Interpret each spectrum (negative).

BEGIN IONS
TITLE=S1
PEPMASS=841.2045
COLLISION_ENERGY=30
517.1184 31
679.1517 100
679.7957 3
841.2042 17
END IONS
Ion C36H41O23-, likely [M-H]- of C36H42O23; structure open. tR 201 s.
Peak assignments: 517.1184 C21H25O15- | 679.1517 C30H31O18- | 841.2042 precursor

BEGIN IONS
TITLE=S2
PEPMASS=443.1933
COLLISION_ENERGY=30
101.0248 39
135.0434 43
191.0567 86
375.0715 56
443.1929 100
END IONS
Tentative composition C21H31O10-. tR 202 s.
Peak assignments: 101.0248 C4H5O3- | 191.0567 C7H11O6- | 443.1929 precursor

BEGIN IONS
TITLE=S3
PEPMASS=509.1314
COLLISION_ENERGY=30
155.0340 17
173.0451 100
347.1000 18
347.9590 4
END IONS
Ion C23H25O13-, likely [M-H]- of C23H26O13; structure open. Likely class: Organooxygen compounds. tR 203 s.
Peak assignments: 155.0340 C7H7O4- | 173.0451 C7H9O5-

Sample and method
Species: Ipomoea batatas
MS platform: Shimadzu LCMS-9030
Preparation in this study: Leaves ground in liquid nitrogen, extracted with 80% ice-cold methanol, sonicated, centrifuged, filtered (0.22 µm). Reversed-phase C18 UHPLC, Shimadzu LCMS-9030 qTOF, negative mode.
Sample: method: reversed-phase C18, negative mode, Shimadzu LCMS-9030 qTOF; strain: Bellevue; material: leaves; extract: 80% methanol; sample source: leaves Biological Replication
Project: Metabolomic profiles of sweet potato (Ipomoea batatas) cultivars: Insights into biochemical differences
